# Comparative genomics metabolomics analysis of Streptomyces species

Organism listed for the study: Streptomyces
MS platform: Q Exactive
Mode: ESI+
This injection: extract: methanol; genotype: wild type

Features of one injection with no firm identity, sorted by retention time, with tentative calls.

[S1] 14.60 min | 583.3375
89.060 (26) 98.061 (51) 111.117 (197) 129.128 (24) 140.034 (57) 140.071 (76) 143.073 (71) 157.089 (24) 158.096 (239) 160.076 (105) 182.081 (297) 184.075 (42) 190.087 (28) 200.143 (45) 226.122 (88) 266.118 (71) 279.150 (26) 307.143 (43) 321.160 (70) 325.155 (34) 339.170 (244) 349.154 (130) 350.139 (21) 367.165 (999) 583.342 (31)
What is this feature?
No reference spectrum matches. Formula: undetermined. Fragments with one fitting formula: 160.076 C10H10NO+, 158.096 C11H12N+, 140.071 C7H10NO2+, 140.034 C6H6NO3+, 111.117 C8H15+, 98.061 C5H8NO+.

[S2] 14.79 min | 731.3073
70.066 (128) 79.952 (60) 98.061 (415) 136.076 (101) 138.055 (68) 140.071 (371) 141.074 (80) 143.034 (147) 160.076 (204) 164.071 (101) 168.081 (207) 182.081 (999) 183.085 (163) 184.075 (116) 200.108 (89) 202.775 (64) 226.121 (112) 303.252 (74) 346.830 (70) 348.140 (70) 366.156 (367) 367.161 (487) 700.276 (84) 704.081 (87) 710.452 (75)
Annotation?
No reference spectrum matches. Formula: undetermined. Fragments with one fitting formula: 143.034 C6H7O4+, 140.071 C7H10NO2+, 138.055 C7H8NO2+, 136.076 C8H10NO+, 98.061 C5H8NO+.

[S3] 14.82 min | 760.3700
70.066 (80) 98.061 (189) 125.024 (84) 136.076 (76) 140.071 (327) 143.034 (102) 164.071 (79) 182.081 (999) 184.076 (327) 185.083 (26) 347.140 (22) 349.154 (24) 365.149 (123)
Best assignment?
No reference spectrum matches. Formula: undetermined. Fragments with one fitting formula: 143.034 C6H7O4+, 140.071 C7H10NO2+, 136.076 C8H10NO+, 125.024 C6H5O3+, 98.061 C5H8NO+.

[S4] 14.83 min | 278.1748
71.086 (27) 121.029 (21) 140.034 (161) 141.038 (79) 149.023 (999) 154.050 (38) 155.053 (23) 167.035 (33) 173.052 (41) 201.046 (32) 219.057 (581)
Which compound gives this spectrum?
Best ion formula, uncertain: C16H24NO3+. (p = 0.51).
Assigned peaks: 149.023 = C8H5O3+; 140.034 = C6H6NO3+

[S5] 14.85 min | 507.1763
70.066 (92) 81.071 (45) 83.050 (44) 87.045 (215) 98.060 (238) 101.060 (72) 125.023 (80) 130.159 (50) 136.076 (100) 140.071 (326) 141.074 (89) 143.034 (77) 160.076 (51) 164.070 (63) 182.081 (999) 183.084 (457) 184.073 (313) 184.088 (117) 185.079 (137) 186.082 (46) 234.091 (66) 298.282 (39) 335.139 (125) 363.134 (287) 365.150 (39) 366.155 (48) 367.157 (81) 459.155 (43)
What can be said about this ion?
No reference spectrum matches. Formula: undetermined. Fragments with one fitting formula: 143.034 C6H7O4+, 140.071 C7H10NO2+, 136.076 C8H10NO+, 130.159 C8H20N+, 125.023 C6H5O3+, 101.060 C5H9O2+, 98.060 C5H8NO+, 87.045 C4H7O2+, 70.066 C4H8N+.

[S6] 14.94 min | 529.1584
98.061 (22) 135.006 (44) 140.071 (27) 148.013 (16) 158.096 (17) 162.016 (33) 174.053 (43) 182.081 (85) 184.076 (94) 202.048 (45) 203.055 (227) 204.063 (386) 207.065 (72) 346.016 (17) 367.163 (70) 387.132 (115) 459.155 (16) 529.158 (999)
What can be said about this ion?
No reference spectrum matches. Formula: undetermined. Fragments with one fitting formula: 140.071 C7H10NO2+, 98.061 C5H8NO+.

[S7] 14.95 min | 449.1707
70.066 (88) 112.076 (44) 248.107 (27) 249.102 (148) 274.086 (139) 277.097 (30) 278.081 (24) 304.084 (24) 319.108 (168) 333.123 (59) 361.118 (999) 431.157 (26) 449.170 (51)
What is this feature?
Likely formula C25H24N2O6 ([M+H]+, ion C25H25N2O6+). (p = 0.79).
Assigned peaks: 449.170 = C25H25N2O6+ (precursor); 361.118 = C21H17N2O4+ (C4H8O2 lost); 319.108 = C19H15N2O3+; 274.086 = C18H12NO2+; 249.102 = C16H13N2O+; 112.076 = C6H10NO+; 70.066 = C4H8N+
Ranked candidates for C25H24N2O6 [M+H]+: 0.30 CCOC(=O)C1=C(N)Oc2cc(C)oc(=O)c2C12C(=O)N1c3c(cccc32)C(C)=CC1(C)C; 0.06 C=C1OCc2c(cc3n(c2=O)Cc2cc4cc(OC)ccc4nc2-3)C(O)(CC)C1OC(C)=O; 0.64 something else

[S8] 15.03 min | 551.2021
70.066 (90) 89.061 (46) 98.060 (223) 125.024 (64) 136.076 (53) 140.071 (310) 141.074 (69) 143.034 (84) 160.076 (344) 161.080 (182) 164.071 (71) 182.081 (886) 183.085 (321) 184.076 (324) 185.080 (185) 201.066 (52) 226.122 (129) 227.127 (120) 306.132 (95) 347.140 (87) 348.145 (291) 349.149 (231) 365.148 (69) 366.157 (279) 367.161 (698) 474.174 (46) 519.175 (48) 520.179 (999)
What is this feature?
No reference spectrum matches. Formula: undetermined. Fragments with one fitting formula: 143.034 C6H7O4+, 140.071 C7H10NO2+, 136.076 C8H10NO+, 125.024 C6H5O3+, 98.060 C5H8NO+, 70.066 C4H8N+.

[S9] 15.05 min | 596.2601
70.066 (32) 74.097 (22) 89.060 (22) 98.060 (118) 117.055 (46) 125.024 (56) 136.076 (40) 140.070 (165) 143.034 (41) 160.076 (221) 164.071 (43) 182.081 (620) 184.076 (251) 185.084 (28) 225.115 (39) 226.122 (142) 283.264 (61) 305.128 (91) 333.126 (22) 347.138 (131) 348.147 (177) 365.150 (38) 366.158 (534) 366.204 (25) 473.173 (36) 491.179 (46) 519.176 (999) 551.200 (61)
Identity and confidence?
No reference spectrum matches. Formula: undetermined. Fragments with one fitting formula: 160.076 C10H10NO+, 140.070 C7H10NO2+, 125.024 C6H5O3+, 98.060 C5H8NO+.

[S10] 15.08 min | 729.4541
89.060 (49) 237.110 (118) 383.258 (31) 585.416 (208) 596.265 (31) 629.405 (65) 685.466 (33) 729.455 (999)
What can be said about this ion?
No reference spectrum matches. Candidate ion formulas, none certain: C40H66NaO10+, score 0.36. Losses from the precursor: CO2 to 685.466. Fragments with one fitting formula: 89.060 C4H9O2+.

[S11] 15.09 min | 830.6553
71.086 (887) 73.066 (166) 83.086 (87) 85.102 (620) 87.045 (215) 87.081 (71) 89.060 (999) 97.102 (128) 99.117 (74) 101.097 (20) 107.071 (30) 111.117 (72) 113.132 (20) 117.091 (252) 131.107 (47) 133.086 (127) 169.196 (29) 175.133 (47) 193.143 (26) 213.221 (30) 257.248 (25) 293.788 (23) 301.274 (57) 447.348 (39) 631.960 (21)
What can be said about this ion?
Best ion formula, uncertain: C43H92NO13+. (p = 0.61).
Assigned peaks: 301.274 = C18H37O3+; 175.133 = C9H19O3+; 133.086 = C6H13O3+; 131.107 = C7H15O2+; 117.091 = C6H13O2+; 111.117 = C8H15+; 99.117 = C7H15+; 97.102 = C7H13+; 89.060 = C4H9O2+; 87.081 = C5H11O+; 87.045 = C4H7O2+; 85.102 = C6H13+; 83.086 = C6H11+; 73.066 = C4H9O+; 71.086 = C5H11+

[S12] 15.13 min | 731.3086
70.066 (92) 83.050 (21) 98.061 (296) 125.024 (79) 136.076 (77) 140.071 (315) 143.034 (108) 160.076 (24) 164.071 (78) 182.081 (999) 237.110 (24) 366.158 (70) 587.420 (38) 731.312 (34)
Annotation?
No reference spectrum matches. Formula: undetermined. Fragments with one fitting formula: 143.034 C6H7O4+, 140.071 C7H10NO2+, 136.076 C8H10NO+, 125.024 C6H5O3+, 98.061 C5H8NO+.

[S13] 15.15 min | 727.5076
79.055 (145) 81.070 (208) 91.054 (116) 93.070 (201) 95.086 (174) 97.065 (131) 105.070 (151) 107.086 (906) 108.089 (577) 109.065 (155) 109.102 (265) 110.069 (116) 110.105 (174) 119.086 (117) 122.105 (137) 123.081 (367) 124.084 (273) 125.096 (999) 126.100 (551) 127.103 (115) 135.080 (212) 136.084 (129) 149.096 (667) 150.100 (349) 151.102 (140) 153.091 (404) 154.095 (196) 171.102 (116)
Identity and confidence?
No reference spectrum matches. Candidate ion formulas, none certain: C51H67O3+, score 0.13. Fragments with one fitting formula: 171.102 C9H15O3+, 149.096 C10H13O+, 135.080 C9H11O+, 125.096 C8H13O+, 123.081 C8H11O+, 119.086 C9H11+, 109.102 C8H13+, 109.065 C7H9O+, 107.086 C8H11+, 105.070 C8H9+, 97.065 C6H9O+, 95.086 C7H11+, 93.070 C7H9+, 91.054 C7H7+, 81.070 C6H9+, 79.055 C6H7+.

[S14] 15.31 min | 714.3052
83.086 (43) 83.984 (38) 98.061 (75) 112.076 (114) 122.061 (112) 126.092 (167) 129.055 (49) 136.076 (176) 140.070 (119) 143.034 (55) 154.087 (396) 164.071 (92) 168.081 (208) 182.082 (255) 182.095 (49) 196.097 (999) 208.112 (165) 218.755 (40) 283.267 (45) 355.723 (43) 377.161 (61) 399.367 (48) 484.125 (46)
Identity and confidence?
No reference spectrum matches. Candidate ion formulas, none certain: C36H48N3O10S+, score 0.10; C44H44NO8+, score 0.10. Fragments with one fitting formula: 154.087 C8H12NO2+, 143.034 C6H7O4+, 136.076 C8H10NO+, 126.092 C7H12NO+, 122.061 C7H8NO+, 112.076 C6H10NO+, 98.061 C5H8NO+.

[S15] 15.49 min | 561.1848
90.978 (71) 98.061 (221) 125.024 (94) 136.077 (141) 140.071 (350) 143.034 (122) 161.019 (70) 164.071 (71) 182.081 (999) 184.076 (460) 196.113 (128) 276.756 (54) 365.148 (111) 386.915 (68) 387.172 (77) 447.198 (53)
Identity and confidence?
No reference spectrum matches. Formula: undetermined. Fragments with one fitting formula: 143.034 C6H7O4+, 140.071 C7H10NO2+, 125.024 C6H5O3+.

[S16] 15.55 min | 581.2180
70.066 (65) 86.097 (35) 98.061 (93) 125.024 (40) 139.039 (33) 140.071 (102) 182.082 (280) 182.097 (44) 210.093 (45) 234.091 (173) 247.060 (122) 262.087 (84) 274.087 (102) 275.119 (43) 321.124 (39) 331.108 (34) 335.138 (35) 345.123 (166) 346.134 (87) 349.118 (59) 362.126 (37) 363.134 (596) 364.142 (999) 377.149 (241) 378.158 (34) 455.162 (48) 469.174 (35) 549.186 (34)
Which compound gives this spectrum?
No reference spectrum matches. Formula: undetermined. Fragments with one fitting formula: 140.071 C7H10NO2+, 98.061 C5H8NO+.

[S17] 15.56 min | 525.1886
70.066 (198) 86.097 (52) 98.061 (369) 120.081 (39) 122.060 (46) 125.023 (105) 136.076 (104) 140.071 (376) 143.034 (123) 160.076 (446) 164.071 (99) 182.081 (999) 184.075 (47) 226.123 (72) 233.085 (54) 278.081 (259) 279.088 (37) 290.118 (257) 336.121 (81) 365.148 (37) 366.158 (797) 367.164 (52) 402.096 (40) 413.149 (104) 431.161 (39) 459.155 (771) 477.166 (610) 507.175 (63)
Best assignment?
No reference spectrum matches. Formula: undetermined. Fragments with one fitting formula: 143.034 C6H7O4+, 140.071 C7H10NO2+, 136.076 C8H10NO+, 125.023 C6H5O3+, 98.061 C5H8NO+, 86.097 C5H12N+.

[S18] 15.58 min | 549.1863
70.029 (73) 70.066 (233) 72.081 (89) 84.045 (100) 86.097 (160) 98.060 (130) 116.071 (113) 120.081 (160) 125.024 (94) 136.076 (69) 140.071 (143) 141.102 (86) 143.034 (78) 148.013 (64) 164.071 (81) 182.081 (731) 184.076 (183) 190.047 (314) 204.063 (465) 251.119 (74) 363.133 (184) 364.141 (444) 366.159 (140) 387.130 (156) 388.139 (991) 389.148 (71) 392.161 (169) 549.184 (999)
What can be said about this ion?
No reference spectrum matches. Formula: undetermined. Fragments with one fitting formula: 143.034 C6H7O4+, 141.102 C7H13N2O+, 140.071 C7H10NO2+, 136.076 C8H10NO+, 125.024 C6H5O3+, 120.081 C8H10N+, 116.071 C5H10NO2+, 98.060 C5H8NO+.

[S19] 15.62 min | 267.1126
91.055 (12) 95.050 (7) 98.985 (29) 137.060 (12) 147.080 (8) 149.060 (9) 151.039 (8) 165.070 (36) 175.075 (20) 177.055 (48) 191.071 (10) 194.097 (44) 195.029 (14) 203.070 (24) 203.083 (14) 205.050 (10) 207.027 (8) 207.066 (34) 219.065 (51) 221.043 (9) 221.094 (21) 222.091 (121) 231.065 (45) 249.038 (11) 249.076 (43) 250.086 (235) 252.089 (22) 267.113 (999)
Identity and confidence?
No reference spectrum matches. Candidate ion formulas, none certain: C16H15N2O2+, score 0.92. If right, neutral C16H14N2O2, [M+H]+. Assuming C16H15N2O2+: fragments: 250.086 C16H12NO2+, 222.091 C15H12NO+, 194.097 C14H12N+, 175.075 C11H11O2+, 165.070 C13H9+, 137.060 C8H9O2+, 91.055 C7H7+. Losses from the precursor: NH3 to 250.086, CH3NO to 222.091.
